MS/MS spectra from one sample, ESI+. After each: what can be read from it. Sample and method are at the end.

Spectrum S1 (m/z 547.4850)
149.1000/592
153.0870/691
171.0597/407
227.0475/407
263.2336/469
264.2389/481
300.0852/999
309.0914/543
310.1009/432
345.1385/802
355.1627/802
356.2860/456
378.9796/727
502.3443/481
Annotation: Tentative composition C32H68O4P+. A better scan would help confirm this. Retention 6.2 min.

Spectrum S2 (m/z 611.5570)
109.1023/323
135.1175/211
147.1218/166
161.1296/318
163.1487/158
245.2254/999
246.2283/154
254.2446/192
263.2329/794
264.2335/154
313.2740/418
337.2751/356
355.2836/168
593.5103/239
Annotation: No formula scored well. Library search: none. Retention 6.0 min.

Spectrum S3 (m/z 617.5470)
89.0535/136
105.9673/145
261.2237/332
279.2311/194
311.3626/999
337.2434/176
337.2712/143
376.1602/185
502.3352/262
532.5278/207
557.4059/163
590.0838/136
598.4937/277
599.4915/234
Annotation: No formula scored well. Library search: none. Retention 6.0 min.

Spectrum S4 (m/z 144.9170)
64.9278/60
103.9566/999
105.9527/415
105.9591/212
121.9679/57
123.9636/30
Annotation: Likely inorganic or metal-containing ion. Retention 6.0 min.

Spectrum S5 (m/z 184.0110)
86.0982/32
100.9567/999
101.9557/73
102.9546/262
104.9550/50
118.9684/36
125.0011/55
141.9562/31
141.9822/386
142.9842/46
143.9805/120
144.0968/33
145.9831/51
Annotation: Likely inorganic or metal-containing ion. Retention 6.1 min.

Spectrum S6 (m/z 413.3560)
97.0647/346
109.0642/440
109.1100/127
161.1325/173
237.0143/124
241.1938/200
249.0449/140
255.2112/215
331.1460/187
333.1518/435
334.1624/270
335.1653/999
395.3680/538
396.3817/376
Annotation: No formula scored well. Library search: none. Retention 6.1 min.

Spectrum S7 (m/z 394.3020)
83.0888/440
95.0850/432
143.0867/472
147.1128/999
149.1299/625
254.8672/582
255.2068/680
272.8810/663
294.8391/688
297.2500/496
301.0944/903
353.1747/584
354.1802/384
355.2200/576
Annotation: No formula scored well. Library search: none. Retention 6.2 min.

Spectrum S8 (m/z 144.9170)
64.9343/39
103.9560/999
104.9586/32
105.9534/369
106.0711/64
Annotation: Likely inorganic or metal-containing ion. Retention 6.0 min.

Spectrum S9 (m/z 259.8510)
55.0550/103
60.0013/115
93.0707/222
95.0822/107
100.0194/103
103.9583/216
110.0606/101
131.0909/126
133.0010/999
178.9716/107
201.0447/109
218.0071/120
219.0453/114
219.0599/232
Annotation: No formula scored well. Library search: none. Retention 6.0 min.

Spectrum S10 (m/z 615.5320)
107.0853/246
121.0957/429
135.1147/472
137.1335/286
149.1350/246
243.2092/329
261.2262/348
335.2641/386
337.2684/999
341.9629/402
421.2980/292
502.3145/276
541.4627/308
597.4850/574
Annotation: No formula scored well. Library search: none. Retention 6.1 min.

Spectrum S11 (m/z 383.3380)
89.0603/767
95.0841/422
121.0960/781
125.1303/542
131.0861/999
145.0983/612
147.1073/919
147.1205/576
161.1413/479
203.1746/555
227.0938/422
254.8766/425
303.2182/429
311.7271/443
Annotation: No formula scored well. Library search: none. Retention 6.0 min.

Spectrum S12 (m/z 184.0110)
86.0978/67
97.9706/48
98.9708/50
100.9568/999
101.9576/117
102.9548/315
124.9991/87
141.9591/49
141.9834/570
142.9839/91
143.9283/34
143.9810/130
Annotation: Likely inorganic or metal-containing ion. Retention 6.1 min.

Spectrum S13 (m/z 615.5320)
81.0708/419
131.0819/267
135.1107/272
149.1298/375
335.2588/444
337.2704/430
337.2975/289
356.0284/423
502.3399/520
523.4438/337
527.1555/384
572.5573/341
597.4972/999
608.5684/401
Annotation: No formula scored well. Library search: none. Retention 6.1 min.

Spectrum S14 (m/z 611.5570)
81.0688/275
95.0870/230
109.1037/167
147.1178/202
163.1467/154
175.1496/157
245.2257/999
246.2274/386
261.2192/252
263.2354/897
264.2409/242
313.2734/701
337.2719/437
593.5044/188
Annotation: No formula scored well. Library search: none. Retention 6.0 min.

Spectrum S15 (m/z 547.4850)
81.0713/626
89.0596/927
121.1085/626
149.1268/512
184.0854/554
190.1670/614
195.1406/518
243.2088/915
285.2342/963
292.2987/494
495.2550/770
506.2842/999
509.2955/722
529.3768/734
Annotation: Tentative composition C32H68O4P+. A better scan would help confirm this. Retention 6.2 min.

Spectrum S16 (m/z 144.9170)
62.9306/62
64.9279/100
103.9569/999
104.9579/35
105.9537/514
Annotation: Likely inorganic or metal-containing ion. Retention 6.0 min.

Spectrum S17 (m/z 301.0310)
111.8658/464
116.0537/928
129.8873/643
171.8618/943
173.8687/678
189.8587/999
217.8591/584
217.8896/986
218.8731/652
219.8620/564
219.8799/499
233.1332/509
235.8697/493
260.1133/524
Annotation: Likely inorganic or metal-containing ion. Retention 5.9 min.

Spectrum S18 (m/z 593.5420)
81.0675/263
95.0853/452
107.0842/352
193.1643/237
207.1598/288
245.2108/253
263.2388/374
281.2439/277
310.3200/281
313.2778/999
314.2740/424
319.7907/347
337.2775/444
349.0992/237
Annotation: Candidate ion formulas, none certain: C40H69N2O+ 0.21. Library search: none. Retention 6.0 min.

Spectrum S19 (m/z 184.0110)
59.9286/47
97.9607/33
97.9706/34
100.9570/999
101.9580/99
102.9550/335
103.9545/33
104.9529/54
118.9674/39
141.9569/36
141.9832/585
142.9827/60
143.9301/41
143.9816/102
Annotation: Likely inorganic or metal-containing ion. Retention 6.1 min.

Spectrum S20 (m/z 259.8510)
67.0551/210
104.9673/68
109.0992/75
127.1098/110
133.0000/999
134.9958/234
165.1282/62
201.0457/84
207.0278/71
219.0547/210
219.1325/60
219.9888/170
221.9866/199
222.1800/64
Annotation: No formula scored well. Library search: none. Retention 6.0 min.

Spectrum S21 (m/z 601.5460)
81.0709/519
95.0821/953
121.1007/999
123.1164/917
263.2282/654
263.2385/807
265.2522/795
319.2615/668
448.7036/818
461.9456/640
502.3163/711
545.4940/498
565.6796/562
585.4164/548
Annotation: No formula scored well. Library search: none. Retention 6.1 min.

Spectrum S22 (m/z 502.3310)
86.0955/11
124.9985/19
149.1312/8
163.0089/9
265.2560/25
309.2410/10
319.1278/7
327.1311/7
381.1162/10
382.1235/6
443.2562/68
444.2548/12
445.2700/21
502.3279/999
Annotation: Neutral losses: C3H9N to 443.2562. No formula scored well. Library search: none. Retention 6.3 min.

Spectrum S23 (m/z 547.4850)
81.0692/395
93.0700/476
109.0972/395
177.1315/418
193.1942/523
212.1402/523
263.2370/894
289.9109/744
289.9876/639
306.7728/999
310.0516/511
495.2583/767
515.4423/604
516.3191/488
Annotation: No formula scored well. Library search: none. Retention 6.2 min.

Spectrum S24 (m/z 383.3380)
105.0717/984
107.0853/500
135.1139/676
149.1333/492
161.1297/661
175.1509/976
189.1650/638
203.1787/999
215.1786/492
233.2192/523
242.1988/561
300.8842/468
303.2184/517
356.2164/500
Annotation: No formula scored well. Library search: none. Retention 6.0 min.

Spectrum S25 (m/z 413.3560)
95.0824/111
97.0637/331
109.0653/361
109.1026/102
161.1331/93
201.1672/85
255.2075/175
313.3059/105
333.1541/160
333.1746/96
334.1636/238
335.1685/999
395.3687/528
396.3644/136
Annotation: No formula scored well. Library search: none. Retention 6.1 min.

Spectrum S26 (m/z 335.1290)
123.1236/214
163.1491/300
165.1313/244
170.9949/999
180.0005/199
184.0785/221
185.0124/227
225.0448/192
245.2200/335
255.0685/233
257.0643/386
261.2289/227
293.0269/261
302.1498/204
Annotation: No formula scored well. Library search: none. Retention 6.1 min.

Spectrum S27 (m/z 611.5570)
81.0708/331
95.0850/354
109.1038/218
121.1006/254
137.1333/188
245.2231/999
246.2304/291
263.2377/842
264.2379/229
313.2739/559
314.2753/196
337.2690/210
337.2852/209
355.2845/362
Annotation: No formula scored well. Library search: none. Retention 6.1 min.

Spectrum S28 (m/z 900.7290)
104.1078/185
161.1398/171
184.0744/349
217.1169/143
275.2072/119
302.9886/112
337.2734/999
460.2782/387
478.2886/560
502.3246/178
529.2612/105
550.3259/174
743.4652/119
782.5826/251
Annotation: No formula scored well. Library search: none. Retention 6.1 min.

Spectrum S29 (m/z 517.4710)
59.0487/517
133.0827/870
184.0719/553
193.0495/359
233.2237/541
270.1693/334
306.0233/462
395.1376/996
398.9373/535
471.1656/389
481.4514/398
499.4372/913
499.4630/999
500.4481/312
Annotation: Neutral losses: 2 H2O to 481.4514. No formula scored well. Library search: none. Retention 6.1 min.

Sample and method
Source given for the study: Lecanicillium psalliotae
Acquired on: Xevo TQ MS
This injection: strain: H35
Data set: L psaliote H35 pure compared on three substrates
